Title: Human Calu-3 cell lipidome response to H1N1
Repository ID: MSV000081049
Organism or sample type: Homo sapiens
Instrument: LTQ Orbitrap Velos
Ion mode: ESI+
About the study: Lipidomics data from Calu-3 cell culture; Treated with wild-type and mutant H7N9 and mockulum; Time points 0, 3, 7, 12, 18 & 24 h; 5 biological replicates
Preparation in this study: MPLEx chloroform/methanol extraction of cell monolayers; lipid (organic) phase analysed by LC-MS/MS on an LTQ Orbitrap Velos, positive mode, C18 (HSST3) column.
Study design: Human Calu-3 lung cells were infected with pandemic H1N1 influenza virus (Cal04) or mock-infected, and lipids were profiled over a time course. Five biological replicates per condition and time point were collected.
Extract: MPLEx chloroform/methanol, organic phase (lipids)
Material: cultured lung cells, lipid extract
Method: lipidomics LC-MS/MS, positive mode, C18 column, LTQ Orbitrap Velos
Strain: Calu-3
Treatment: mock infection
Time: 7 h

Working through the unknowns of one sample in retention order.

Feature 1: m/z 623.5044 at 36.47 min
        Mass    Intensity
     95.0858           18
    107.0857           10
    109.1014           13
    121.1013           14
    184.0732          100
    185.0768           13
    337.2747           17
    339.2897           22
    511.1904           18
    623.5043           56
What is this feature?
Fragments with one fitting formula: 121.1013 C9H13+, 109.1014 C8H13+, 107.0857 C8H11+, 95.0858 C7H11+. Ranked ion formulas (unconfirmed): C41H67O4+ (score 0.45, explains 70%).

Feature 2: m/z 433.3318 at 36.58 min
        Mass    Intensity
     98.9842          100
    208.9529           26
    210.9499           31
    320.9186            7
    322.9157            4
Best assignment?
Best ion formula, uncertain: C27H45O4+. This ion alone may not settle the call. Some main peaks are unassigned, so the spectrum may be mixed.

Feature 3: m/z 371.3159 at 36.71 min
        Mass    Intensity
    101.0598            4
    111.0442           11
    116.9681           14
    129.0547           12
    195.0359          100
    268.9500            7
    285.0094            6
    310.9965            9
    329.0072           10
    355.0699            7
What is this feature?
The ion is C22H43O4+. Some main peaks are unassigned, so the spectrum may be mixed.

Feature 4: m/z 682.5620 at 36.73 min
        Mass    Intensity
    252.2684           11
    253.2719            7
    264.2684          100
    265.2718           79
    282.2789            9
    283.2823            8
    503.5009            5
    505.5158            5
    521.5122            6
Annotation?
Probably HexCer 34:1;O2, C40H77NO8, as [M+H-H2O]+. A better scan would help confirm this. Confidence 0.75.
Fragment ions: 252.2684 C17H34N+ | 264.2684 C18H34N+ | 282.2789 C18H36NO+

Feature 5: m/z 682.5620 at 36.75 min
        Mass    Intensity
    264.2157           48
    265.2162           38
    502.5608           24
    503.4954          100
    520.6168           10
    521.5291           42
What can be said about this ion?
The ion is C40H76NO7+. A better scan would help confirm this.

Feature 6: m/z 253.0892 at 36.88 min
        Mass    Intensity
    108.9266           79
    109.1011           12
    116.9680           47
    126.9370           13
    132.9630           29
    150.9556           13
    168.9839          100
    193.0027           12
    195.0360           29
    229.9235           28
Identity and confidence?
Fragments with one fitting formula: 109.1011 C8H13+.

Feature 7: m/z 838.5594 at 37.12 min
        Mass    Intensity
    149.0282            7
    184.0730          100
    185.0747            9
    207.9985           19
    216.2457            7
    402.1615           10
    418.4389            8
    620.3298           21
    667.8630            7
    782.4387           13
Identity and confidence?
Best ion formula, uncertain: C46H81NO10P+. Likely class: Glycerophospholipids. Confidence 0.79.
Fragment ions: 184.0730 C5H15NO4P+ | 418.4389 C29H56N+

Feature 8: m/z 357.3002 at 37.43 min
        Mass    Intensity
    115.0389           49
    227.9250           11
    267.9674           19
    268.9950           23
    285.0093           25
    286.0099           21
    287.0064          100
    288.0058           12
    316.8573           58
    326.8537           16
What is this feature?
Best ion formula, uncertain: C21H41O4+. A better scan would help confirm this. Some main peaks are unassigned, so the spectrum may be mixed.

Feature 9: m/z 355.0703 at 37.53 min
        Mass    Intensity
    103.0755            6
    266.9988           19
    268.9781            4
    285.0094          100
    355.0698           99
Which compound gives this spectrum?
Likely siloxane background ion. Confidence 0.95.

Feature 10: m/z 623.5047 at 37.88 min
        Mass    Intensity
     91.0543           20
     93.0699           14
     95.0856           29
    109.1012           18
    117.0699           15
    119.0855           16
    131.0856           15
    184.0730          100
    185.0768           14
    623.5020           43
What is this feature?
Ranked ion formulas (unconfirmed): C41H67O4+ (score 0.80, explains 95%). Assuming C41H67O4+: fragment formulas: 131.0856 C10H11+, 119.0855 C9H11+, 117.0699 C9H9+, 109.1012 C8H13+, 95.0856 C7H11+, 93.0699 C7H9+, 91.0543 C7H7+. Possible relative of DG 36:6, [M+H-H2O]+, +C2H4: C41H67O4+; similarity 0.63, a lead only.

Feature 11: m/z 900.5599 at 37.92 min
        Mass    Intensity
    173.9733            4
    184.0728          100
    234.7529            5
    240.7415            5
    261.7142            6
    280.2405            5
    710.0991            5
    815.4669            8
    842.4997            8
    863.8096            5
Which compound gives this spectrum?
Best ion formula, uncertain: C47H83NO13P+. Confidence 0.65.
Fragment ions: 184.0728 C5H15NO4P+

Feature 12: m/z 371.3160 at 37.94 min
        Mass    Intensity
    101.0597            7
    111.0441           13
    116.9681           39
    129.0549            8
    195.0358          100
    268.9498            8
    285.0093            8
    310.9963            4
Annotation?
The ion is C22H43O4+. Some main peaks are unassigned, so the spectrum may be mixed.

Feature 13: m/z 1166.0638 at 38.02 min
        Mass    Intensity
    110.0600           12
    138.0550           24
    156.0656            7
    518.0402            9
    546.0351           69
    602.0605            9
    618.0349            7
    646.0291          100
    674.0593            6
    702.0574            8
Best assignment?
Fragments with one fitting formula: 156.0656 C7H10NO3+, 138.0550 C7H8NO2+, 110.0600 C6H8NO+.

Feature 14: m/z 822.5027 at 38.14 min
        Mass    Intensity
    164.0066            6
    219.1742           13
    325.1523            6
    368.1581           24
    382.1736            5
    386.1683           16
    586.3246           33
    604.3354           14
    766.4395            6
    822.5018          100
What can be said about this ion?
C48H69N3NaO7+; most likely C48H69N3O7 as [M+Na]+. No structure assigned. Confidence 0.89.
Fragment ions: 164.0066 C4H3N3NaO3+ | 219.1742 C15H23O+ | 325.1523 C17H22N2NaO3+ | 368.1581 C18H23N3NaO4+ | 382.1736 C19H25N3NaO4+ | 386.1683 C18H25N3NaO5+ | 586.3246 C33H45N3NaO5+ | 604.3354 C33H47N3NaO6+ | 766.4395 C44H61N3NaO7+ (loss of C4H8) | 822.5018 precursor
Chance of each structure for C48H69N3O7 [M+Na]+: CC(C)(C)c1cc(Cn2c(=O)n(Cc3cc(C(C)(C)C)c(O)c(C(C)(C)C)c3)c(=O)n(Cc3cc(C(C)(C)C)c(O)c(C(C)(C)CO)c3)c2=O)cc(C(C)(C)C)c1O (in silico) 0.07 | CC(C)(C)c1cc(Cn2c(=O)n(Cc3cc(C(C)(C)C)c(O)c(C(C)(C)C)c3)c(=O)n(C(O)c3cc(C(C)(C)C)c(O)c(C(C)(C)C)c3)c2=O)cc(C(C)(C)C)c1O (in silico) 0.04 | CC(C)(C)c1cc(Cn2c(=O)n(Cc3cc(C(C)(C)C)c(O)c(C(C)(C)C)c3)c(=O)n(Cc3cc(C(C)(C)C)c(O)c(C(C)(C)C)c3O)c2=O)cc(C(C)(C)C)c1O (in silico) 0.04 | something else 0.85

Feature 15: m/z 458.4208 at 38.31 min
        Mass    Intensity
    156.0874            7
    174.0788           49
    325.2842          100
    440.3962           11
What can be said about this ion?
The ion is C27H56NO4+. A better scan would help confirm this. Some main peaks are unassigned, so the spectrum may be mixed.

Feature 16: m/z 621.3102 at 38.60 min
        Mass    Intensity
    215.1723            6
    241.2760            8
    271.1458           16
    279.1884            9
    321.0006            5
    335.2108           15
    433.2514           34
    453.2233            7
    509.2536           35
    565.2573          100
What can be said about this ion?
The ion is C33H51O7P2+. A better scan would help confirm this.

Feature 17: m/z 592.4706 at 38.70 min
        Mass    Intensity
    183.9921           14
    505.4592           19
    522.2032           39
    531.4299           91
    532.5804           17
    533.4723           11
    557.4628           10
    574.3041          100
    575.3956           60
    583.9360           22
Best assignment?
The ion is C32H67NO6P+. A better scan would help confirm this. Some main peaks are unassigned, so the spectrum may be mixed.

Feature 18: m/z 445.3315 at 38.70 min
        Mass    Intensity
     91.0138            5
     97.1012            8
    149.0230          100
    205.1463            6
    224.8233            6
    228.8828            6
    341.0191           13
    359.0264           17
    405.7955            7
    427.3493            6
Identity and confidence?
Best ion formula, uncertain: C28H45O4+. A better scan would help confirm this. Confidence 0.88.
Fragment ions: 97.1012 C7H13+ | 149.0230 C8H5O3+
Chance of each structure for C28H44O4 [M+H]+: CCCCCCC=CCCOC(=O)c1ccccc1C(=O)OCCCCCCCCCC (in silico) 0.09 | CC1CCC(C(C)C)C(OC(=O)C2=CCC(C(=O)OC3CC(C)CCC3C(C)C)=CC2)C1 0.03 | something else 0.88

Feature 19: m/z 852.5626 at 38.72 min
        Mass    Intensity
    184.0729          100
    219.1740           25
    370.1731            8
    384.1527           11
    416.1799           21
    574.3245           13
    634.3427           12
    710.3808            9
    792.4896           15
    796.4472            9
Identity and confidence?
Best ion formula, uncertain: C43H83NO13P+. This ion alone may not settle the call. Confidence 0.73.
Fragment ions: 184.0729 C5H15NO4P+ | 219.1740 C15H23O+

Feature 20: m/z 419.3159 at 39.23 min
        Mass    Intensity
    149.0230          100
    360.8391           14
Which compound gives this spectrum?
C26H43O4+; most likely C26H42O4 as [M+H]+. No structure assigned. Confidence 0.88.
Fragment ions: 149.0230 C8H5O3+
Chance of each structure for C26H42O4 [M+H]+: Diisononyl phthalate, CC(C)CCCCCCOC(=O)c1ccccc1C(=O)OCCCCCCC(C)C 0.30 | Dinonyl phthalate, CCCCCCCCCOC(=O)c1ccccc1C(=O)OCCCCCCCCC 0.03 | Octyl decyl phthalate, CCCCCCCCCCOC(=O)c1ccccc1C(=O)OCCCCCCCC 0.03 | something else 0.64

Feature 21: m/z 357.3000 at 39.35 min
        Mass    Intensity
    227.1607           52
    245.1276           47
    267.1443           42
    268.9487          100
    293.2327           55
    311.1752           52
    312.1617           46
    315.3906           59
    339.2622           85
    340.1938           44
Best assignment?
The ion is C21H41O4+. A better scan would help confirm this.

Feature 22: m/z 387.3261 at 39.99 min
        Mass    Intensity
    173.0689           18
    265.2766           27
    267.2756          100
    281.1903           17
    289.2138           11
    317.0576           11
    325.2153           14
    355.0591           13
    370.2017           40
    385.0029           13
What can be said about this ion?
The ion is C26H43O2+. A better scan would help confirm this. Some main peaks are unassigned, so the spectrum may be mixed.

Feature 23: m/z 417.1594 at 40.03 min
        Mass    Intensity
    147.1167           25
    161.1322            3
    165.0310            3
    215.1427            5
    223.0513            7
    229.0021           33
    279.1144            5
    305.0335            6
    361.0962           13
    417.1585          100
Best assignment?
Tentatively CC(C)(C)c1ccc(OP2OCC3(COP(O)OC3)CO2)c(C(C)(C)C)c1 or a related isomer (C19H30O6P2, [M+H]+). Confidence 0.51.
Fragment ions: 147.1167 C11H15+ | 161.1322 C12H17+ | 215.1427 C15H19O+ | 223.0513 C11H12O3P+ (loss of C8H19O3P) | 229.0021 C5H11O6P2+ (loss of C14H20) | 279.1144 C15H20O3P+ (loss of C4H11O3P) | 305.0335 C11H15O6P2+ (loss of C8H16) | 361.0962 C15H23O6P2+ (loss of C4H8) | 417.1585 precursor
Chance of each structure for C19H30O6P2 [M+H]+: CC(C)(C)c1ccc(OP2OCC3(COP(O)OC3)CO2)c(C(C)(C)C)c1 0.35 | something else 0.65

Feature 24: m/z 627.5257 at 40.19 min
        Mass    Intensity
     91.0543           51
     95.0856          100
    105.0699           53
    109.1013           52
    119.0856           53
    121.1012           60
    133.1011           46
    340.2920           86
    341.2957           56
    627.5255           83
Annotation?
Fragments with one fitting formula: 133.1011 C10H13+, 121.1012 C9H13+, 119.0856 C9H11+, 109.1013 C8H13+, 105.0699 C8H9+, 95.0856 C7H11+, 91.0543 C7H7+. Often a marker: 91.0543 (benzyl or tropylium); isomers are possible.

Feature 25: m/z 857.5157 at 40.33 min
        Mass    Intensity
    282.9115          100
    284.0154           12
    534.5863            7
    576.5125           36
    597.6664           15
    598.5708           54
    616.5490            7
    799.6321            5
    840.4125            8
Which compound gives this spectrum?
C43H79NaO13P+; most likely C43H79O13P as [M+Na]+. No structure assigned. Likely class: Glycerophospholipids. A better scan would help confirm this. Confidence 0.92.
Fragment ions: 284.0154 C11H8O9+• | 576.5125 C37H68O4+• | 598.5708 C41H74O2+•

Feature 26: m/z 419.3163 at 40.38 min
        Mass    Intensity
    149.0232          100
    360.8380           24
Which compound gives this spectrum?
C26H43O4+; most likely C26H42O4 as [M+H]+. No structure assigned. Likely class: Benzene and substituted derivatives. Confidence 0.89.
Fragment ions: 149.0232 C8H5O3+
Chance of each structure for C26H42O4 [M+H]+: Diisononyl phthalate, CC(C)CCCCCCOC(=O)c1ccccc1C(=O)OCCCCCCC(C)C 0.29 | Octyl decyl phthalate, CCCCCCCCCCOC(=O)c1ccccc1C(=O)OCCCCCCCC 0.05 | 2-O-(5-methylhexyl) 1-O-undecyl benzene-1,2-dicarboxylate, CCCCCCCCCCCOC(=O)c1ccccc1C(=O)OCCCCC(C)C 0.04 | 2-O-butan-2-yl 1-O-tetradecyl benzene-1,2-dicarboxylate, CCCCCCCCCCCCCCOC(=O)c1ccccc1C(=O)OC(C)CC 0.04 | 1-O-dodecyl 2-O-(4-methylpentyl) benzene-1,2-dicarboxylate, CCCCCCCCCCCCOC(=O)c1ccccc1C(=O)OCCCC(C)C 0.04 | something else 0.54

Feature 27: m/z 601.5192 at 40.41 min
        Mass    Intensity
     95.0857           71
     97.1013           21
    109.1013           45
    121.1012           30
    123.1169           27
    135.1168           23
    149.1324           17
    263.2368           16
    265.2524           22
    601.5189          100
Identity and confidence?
C39H69O4+; most likely C39H70O5 as [M+H-H2O]+. No structure assigned. Confidence 0.84.
Fragment ions: 95.0857 C7H11+ | 97.1013 C7H13+ | 109.1013 C8H13+ | 121.1012 C9H13+ | 123.1169 C9H15+ | 135.1168 C10H15+ | 149.1324 C11H17+ | 263.2368 C18H31O+ | 265.2524 C18H33O+ | 601.5189 precursor

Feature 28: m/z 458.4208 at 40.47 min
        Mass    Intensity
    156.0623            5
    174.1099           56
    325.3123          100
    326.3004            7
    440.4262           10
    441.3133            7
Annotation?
The ion is C27H56NO4+. A better scan would help confirm this.

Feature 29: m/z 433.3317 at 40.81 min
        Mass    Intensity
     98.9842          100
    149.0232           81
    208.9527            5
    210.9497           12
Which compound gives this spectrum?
Best ion formula, uncertain: C27H45O4+. Some main peaks are unassigned, so the spectrum may be mixed.

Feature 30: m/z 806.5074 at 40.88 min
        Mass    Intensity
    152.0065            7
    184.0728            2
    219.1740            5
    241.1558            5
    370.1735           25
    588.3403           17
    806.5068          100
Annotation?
Tentatively CC(C)Cc1cc(Cn2c(=O)n(Cc3cc(CC(C)C)c(O)c(C(C)(C)C)c3)c(=O)n(Cc3cc(CC(C)C)c(O)c(C(C)(C)C)c3)c2=O)cc(C(C)(C)C)c1O or a related isomer (C48H69N3O6, [M+Na]+). Likely class: Benzene and substituted derivatives. Confidence 0.51.
Fragment ions: 152.0065 C3H3N3NaO3+ | 184.0728 C10H11NNaO+ | 219.1740 C15H23O+ | 241.1558 C15H22NaO+ | 370.1735 C18H25N3NaO4+ | 588.3403 C33H47N3NaO5+ | 806.5068 precursor
Chance of each structure for C48H69N3O6 [M+Na]+: Irganox 3114, CC(C)(C)c1cc(Cn2c(=O)n(Cc3cc(C(C)(C)C)c(O)c(C(C)(C)C)c3)c(=O)n(Cc3cc(C(C)(C)C)c(O)c(C(C)(C)C)c3)c2=O)cc(C(C)(C)C)c1O 0.30 | CC(C)Cc1cc(Cn2c(=O)n(Cc3cc(CC(C)C)c(O)c(C(C)(C)C)c3)c(=O)n(Cc3cc(CC(C)C)c(O)c(C(C)(C)C)c3)c2=O)cc(C(C)(C)C)c1O 0.03 | something else 0.67

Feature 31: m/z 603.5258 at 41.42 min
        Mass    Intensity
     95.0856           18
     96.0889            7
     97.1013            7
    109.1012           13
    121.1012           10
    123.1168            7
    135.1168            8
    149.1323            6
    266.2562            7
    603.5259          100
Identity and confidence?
Fragments with one fitting formula: 149.1323 C11H17+, 135.1168 C10H15+, 123.1168 C9H15+, 121.1012 C9H13+, 109.1012 C8H13+, 97.1013 C7H13+, 95.0856 C7H11+.

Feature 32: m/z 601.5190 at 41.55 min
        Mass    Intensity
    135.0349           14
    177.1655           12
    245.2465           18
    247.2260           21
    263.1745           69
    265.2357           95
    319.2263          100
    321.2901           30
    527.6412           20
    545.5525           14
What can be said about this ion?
Best ion formula, uncertain: C39H69O4+.

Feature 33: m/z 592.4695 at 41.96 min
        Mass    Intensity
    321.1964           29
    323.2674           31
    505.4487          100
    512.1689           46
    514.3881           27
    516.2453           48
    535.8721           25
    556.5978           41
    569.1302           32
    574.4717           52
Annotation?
The ion is C32H67NO6P+. A better scan would help confirm this.

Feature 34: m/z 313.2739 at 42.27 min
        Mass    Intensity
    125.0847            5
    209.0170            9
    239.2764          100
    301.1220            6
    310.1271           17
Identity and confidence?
The ion is C19H37O3+. A better scan would help confirm this. Some main peaks are unassigned, so the spectrum may be mixed.
